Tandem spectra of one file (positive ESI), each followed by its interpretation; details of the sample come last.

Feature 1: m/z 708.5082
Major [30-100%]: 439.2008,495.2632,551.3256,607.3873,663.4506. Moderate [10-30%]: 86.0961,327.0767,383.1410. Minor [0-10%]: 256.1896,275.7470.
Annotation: Neutral losses: C2H7N to 663.4506. Small ions: 86.0961 C5H12N+. Often a marker: 86.0961 (leucine or isoleucine immonium); isomers are possible. Formula candidates: C44H71NO4P+ (score 0.17, explains 87%). Elutes at 623 s.

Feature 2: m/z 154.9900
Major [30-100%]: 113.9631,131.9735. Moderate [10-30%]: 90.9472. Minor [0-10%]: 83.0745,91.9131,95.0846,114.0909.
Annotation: Likely inorganic or metal-containing ion. Confidence 0.80. Elutes at 603 s.

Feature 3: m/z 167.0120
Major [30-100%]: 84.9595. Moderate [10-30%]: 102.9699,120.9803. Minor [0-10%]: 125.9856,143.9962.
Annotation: Likely inorganic or metal-containing ion. Confidence 0.80. Elutes at 572 s.

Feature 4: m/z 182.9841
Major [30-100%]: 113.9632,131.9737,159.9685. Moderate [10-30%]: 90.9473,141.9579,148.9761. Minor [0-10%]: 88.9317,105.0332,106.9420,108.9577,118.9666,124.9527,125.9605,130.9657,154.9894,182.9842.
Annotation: Likely inorganic or metal-containing ion. Confidence 0.80. Elutes at 582 s.

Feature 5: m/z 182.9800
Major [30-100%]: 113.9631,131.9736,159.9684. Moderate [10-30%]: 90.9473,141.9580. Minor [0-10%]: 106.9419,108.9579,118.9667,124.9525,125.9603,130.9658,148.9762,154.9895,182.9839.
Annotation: Likely inorganic or metal-containing ion. Confidence 0.80. Elutes at 623 s.

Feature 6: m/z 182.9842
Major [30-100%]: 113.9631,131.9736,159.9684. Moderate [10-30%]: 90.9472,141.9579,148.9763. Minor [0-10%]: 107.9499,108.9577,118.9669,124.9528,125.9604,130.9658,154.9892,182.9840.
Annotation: Probably not a sample metabolite as such: iron adduct ion, FeC5H7N2O2+. Confidence 0.91. Elutes at 630 s.

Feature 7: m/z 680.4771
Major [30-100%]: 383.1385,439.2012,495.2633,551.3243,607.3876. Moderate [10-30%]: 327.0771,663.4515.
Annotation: [M+NH4]+ of C42H63O4P, probably Tris(2,4-di-tert-butylphenyl)phosphate, CC(C)(C)c1ccc(OP(=O)(Oc2ccc(C(C)(C)C)cc2C(C)(C)C)Oc2ccc(C(C)(C)C)cc2C(C)(C)C)c(C(C)(C)C)c1. Confidence 0.74. Elutes at 629 s.
Candidates for C42H63O4P [M+NH4]+, with the chance of each: Tris(2,4-di-tert-butylphenyl)phosphate, CC(C)(C)c1ccc(OP(=O)(Oc2ccc(C(C)(C)C)cc2C(C)(C)C)Oc2ccc(C(C)(C)C)cc2C(C)(C)C)c(C(C)(C)C)c1: 0.74; other: 0.26
Annotated peaks: 663.4515 C42H64O4P+ (loss of NH3); 607.3876 C38H56O4P+ (loss of C4H11N); 551.3243 C34H48O4P+; 495.2633 C30H40O4P+; 439.2012 C26H32O4P+; 383.1385 C22H24O4P+; 327.0771 C18H16O4P+

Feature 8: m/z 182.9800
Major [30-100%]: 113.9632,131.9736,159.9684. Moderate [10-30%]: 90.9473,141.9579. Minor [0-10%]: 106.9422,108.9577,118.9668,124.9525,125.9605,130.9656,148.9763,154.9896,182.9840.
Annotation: Likely inorganic or metal-containing ion. Confidence 0.80. Elutes at 611 s.

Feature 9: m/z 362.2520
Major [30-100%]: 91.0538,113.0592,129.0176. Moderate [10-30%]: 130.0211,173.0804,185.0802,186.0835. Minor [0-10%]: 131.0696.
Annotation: C18H36NO6+; most likely C18H32O6 as [M+NH4]+. No structure assigned. A better scan would help confirm this. Confidence 0.89. Elutes at 630 s.
Annotated peaks: 185.0802 C9H13O4+; 173.0804 C8H13O4+; 131.0696 C6H11O3+; 129.0176 C5H5O4+; 113.0592 C6H9O2+; 91.0538 C7H7+

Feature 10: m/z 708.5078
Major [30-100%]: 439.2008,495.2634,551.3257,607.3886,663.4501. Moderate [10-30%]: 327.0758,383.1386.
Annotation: Neutral losses: C2H7N to 663.4501. Formula candidates: C44H71NO4P+ (score 0.13, explains 98%). Elutes at 635 s.

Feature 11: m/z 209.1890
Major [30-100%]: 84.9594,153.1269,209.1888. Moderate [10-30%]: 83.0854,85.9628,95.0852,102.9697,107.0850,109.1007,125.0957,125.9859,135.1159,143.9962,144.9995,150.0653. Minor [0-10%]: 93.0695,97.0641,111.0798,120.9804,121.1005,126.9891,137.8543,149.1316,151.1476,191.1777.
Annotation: Composition C14H25O+; not identified further. Elutes at 576 s.

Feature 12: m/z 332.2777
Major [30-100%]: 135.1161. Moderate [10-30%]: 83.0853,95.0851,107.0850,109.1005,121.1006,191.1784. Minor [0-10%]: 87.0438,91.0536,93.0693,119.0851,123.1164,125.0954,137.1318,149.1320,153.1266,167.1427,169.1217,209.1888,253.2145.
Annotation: C18H38NO4+; most likely C18H34O4 as [M+NH4]+. No structure assigned. Confidence 0.88. Elutes at 585 s.
Candidates for C18H34O4 [M+NH4]+, with the chance of each: CC(C)CC(C)(C#CC(C)(CC(C)C)OCCO)OCCO: 0.29; other: 0.71
Annotated peaks: 253.2145 C16H29O2+ (loss of C2H9NO2); 169.1217 C10H17O2+; 153.1266 C10H17O+; 149.1320 C11H17+; 135.1161 C10H15+; 125.0954 C8H13O+; 121.1006 C9H13+; 119.0851 C9H11+; 109.1005 C8H13+; 107.0850 C8H11+; 95.0851 C7H11+; 93.0693 C7H9+; 91.0536 C7H7+; 83.0853 C6H11+

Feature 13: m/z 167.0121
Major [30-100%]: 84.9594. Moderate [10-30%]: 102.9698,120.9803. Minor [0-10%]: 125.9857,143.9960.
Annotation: Likely inorganic or metal-containing ion. Confidence 0.80. Elutes at 578 s.

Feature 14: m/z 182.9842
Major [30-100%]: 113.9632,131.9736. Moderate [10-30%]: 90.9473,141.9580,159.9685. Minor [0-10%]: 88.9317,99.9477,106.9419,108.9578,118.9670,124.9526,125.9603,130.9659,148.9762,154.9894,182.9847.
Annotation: Likely inorganic or metal-containing ion. Confidence 0.80. Elutes at 588 s.

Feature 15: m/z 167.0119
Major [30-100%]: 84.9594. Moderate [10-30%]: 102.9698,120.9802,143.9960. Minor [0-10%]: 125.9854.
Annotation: Likely inorganic or metal-containing ion. Confidence 0.80. Elutes at 589 s.

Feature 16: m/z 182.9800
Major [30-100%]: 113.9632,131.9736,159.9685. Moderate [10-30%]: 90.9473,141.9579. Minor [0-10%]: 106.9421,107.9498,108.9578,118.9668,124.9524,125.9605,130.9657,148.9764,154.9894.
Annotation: Likely inorganic or metal-containing ion. Confidence 0.80. Elutes at 594 s.

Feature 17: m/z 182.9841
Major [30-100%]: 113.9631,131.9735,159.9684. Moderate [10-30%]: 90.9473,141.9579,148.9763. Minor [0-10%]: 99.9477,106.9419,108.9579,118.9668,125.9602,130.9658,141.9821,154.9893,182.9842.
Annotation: Likely inorganic or metal-containing ion. Confidence 0.80. Elutes at 618 s.

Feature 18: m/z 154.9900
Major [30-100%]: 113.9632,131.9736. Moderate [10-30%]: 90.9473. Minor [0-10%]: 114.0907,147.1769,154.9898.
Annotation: Likely inorganic or metal-containing ion. Confidence 0.65. Elutes at 598 s.

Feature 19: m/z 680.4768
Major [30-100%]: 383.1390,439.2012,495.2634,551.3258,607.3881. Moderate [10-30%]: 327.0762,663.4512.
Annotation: [M+NH4]+ of C42H63O4P, probably Tris(2,4-di-tert-butylphenyl)phosphate, CC(C)(C)c1ccc(OP(=O)(Oc2ccc(C(C)(C)C)cc2C(C)(C)C)Oc2ccc(C(C)(C)C)cc2C(C)(C)C)c(C(C)(C)C)c1. Confidence 0.74. Elutes at 635 s.
Candidates for C42H63O4P [M+NH4]+, with the chance of each: Tris(2,4-di-tert-butylphenyl)phosphate, CC(C)(C)c1ccc(OP(=O)(Oc2ccc(C(C)(C)C)cc2C(C)(C)C)Oc2ccc(C(C)(C)C)cc2C(C)(C)C)c(C(C)(C)C)c1: 0.74; other: 0.26
Annotated peaks: 663.4512 C42H64O4P+ (loss of NH3); 607.3881 C38H56O4P+ (loss of C4H11N); 551.3258 C34H48O4P+; 495.2634 C30H40O4P+; 439.2012 C26H32O4P+; 383.1390 C22H24O4P+; 327.0762 C18H16O4P+

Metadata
Source given for the study: environmental samples
Instrument: Q Exactive
Preparation in this study: Soil water solid phase extraction (PPL), eluted with methanol; reverse phase C18 LC-MS/MS, Q Exactive, positive electrospray.
Study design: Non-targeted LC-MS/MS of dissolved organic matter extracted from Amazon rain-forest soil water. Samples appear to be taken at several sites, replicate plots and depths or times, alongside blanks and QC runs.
This injection: material: soil dissolved organic matter; method: C18 reverse phase, positive mode, Q Exactive; extract: solid phase extraction (PPL), methanol
Data set: Soil DOM
